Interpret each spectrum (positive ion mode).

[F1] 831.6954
strong (>30%): 184.0724 [C5H15NO4P+]
medium (5-30%): 814.7034 760.0152 725.5736 677.9587 646.8295 630.6078 571.2111 508.8650 467.2000 185.0699 147.0692 140.0178 117.0922 [C6H13O2+]
Best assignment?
Tentative composition C47H96N2O7P+. Estimated probability 0.67. Retention time: 7.1 min.

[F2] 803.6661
strong (>30%): 184.0754 [C12H10NO+]
medium (5-30%): 712.8578 708.4490 682.3917 662.6096 [C42H80NO4+] 652.4639 621.6053 548.7836 405.2170 359.8271 350.1086 266.2622 186.0779 185.0786
Identity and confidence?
Tentative composition C45H92N2O7P+. Class: Glycerophospholipids. Estimated probability 0.88. Retention time: 7.3 min.

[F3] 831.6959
strong (>30%): 184.0746
medium (5-30%): 831.6934 [C47H96N2O7P+ (precursor)] 818.5101 813.6968 727.5711 692.7123 689.6342 591.5235 418.9121 341.3050 [C21H41O3+] 264.2615 204.0866 185.0782 125.0026
What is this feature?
Ion C47H96N2O7P+, likely [M+H]+ of C47H95N2O7P; structure open. Estimated probability 0.74. Retention time: 7.8 min.

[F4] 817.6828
strong (>30%): 184.0737 [C5H15NO4P+]
medium (5-30%): 710.5301 703.6426 697.4920 677.6540 [C43H85N2O3+] 675.6271 674.6354 521.6620 216.9251 196.8703 186.0806 185.0772 164.9331 81.0767
What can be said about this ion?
A weak lead: PC O-38:2, C46H90NO7P, [M+NH4]+. Estimated probability 0.57. Retention time: 7.8 min.

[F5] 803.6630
strong (>30%): 184.0744
medium (5-30%): 803.6581 [C45H92N2O7P+ (precursor)] 801.6499 661.6279 603.5919 578.5082 560.7554 417.2049 256.9642 186.0806 185.0754 184.1118 [C13H14N+] 183.1044 182.8167
Which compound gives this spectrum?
Tentative composition C45H92N2O7P+. Retention time: 8.1 min.

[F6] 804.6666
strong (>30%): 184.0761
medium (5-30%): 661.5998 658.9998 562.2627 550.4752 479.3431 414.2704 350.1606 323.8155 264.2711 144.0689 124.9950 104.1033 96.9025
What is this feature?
Tentative composition C45H92N2O7P+. Retention time: 8.2 min.

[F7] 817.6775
strong (>30%): 185.0757 184.0741 [C5H15NO4P+]
medium (5-30%): 817.6863 [C46H94N2O7P+ (precursor)] 723.4788 615.6119 [C42H79O2+] 183.2224 180.0478 177.1046 126.1307 125.0014 113.1338 [C8H17+] 111.9613 86.0955 [C5H12N+] 50.0303
What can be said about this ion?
Tentative composition C46H94N2O7P+. Estimated probability 0.74. Retention time: 8.2 min.

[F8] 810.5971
strong (>30%): 184.0747
medium (5-30%): 810.6057 [C46H85NO8P+ (precursor)] 808.5723 772.1746 626.5709 606.5857 599.5027 [C39H67O4+] 320.8389 207.9983 183.1043 133.1029 125.0014 90.9864 87.0926
Which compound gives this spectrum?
Likely the lipid PC 38:4 (C46H84NO8P, [M+H]+). Estimated probability 0.74. Retention time: 8.3 min.

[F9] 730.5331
strong (>30%): 184.0741 [C5H15NO4P+]
medium (5-30%): 611.2650 592.5280 [C37H70NO4+] 591.5353 [C38H71O4+] 496.3600 468.2444 459.7961 313.2889 [C23H37+] 311.1358 310.9535 283.1250 261.1713 [C13H25O5+] 257.1010 97.1002 [C7H13+]
Best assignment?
A weak lead: PC 32:2, C40H76NO8P, [M+H]+. A better scan would help confirm this. Estimated probability 0.66. Retention time: 8.3 min.

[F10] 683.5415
strong (>30%): 353.2660
medium (5-30%): 355.2669 354.2711 351.2498 [C19H36NaO4+] 300.9610 133.0869 115.0875
weak (<5%): 642.7862 459.0592 382.2277 340.3542 312.9901 264.2613 117.0234
Annotation?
Composition C38H76NaO8+; not identified further. A better scan would help confirm this. Estimated probability 0.91. Retention time: 8.4 min.

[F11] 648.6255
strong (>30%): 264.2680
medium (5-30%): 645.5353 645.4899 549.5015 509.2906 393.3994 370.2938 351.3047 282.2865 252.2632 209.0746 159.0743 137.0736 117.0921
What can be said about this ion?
Composition C42H82NO3+; not identified further. A better scan would help confirm this. Some main peaks are unassigned, so the spectrum may be mixed. Retention time: 9.4 min.

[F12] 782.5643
strong (>30%): 184.0745
medium (5-30%): 782.5666 [C42H82NNaO8P+ (precursor)] 724.5043 723.4924 [C39H73NaO8P+] 661.6160 [C41H82NaO4+] 600.4946 [C36H67NNaO4+] 599.5004 577.5121 261.1456 [C14H22NaO3+] 203.1248 185.0769 175.1341 [C9H19O3+] 146.9833 [C4H4O4P+] 90.9769
Which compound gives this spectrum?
Tentative composition C42H82NNaO8P+. Class: Glycerophospholipids. Estimated probability 0.90. Retention time: 9.7 min.

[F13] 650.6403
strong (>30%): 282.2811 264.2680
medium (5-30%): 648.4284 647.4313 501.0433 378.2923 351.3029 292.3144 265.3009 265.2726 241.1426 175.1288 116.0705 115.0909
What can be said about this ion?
A weak lead: Cer 42:1;O2, C42H83NO3, [M+H]+. Retention time: 9.7 min.

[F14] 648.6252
strong (>30%): 282.2780 [C18H36NO+] 264.2681 [C18H34N+]
medium (5-30%): 633.6299 632.6410 631.6218 570.3702 463.3638 369.3459 351.2966 283.2843 265.2728 158.8103 116.0855 115.0758 [C6H11O2+]
What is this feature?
Likely the lipid Cer 42:2;O2 (C42H81NO3, [M+H]+). Estimated probability 0.74. Retention time: 9.9 min.

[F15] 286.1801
strong (>30%): 286.1803 [C18H24NO2+ (precursor)] 188.0682 186.0557 [C11H8NO2+] 176.0704 [C10H10NO2+] 175.0639 147.0685
medium (5-30%): 202.0900 201.0823 200.0707 [C12H10NO2+] 189.0747 187.0582 151.9693 119.8639 45.9512
Best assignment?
Ion C18H24NO2+, likely [M+H]+ of C18H23NO2; structure open. Estimated probability 0.88. Retention time: 10.0 min.
Ranked candidates for C18H23NO2 [M+H]+: 1-hydroxy-2-(non-1-en-1-yl)quinolin-4-one, CCCCCCCC=Cc1cc(=O)c2ccccc2n1O, p=20%; 1-hydroxy-2-[(E)-non-2-enyl]quinolin-4-one, CCCCCCC=CCc1cc(=O)c2ccccc2n1O, p=5%; other, p=75%

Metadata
Instrument: maXis
Sample: run type: blank
Project: CF Strains ASM Media
